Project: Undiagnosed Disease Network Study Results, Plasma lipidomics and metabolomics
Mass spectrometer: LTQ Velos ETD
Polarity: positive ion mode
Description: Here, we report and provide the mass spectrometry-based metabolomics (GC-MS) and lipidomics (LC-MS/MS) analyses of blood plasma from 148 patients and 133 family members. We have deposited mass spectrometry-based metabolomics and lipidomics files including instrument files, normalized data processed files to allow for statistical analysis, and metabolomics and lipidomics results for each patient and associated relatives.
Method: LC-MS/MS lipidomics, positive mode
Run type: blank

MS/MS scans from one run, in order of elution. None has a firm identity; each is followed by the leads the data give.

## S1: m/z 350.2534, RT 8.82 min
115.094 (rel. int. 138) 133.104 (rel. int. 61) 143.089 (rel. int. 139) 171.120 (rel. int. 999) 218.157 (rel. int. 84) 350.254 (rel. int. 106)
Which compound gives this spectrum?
Candidate ion formulas, none certain: C18H40NOS2+ (82% of fragment height).

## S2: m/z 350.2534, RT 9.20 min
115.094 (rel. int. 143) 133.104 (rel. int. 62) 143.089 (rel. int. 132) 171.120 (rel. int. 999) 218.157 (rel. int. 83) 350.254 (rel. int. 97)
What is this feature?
Candidate ion formulas, none certain: C18H40NOS2+ (81% of fragment height).

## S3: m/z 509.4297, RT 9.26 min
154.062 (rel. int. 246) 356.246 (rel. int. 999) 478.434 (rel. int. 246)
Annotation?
Best ion formula, uncertain: C30H57N2O4+. This scan alone may not settle the call.
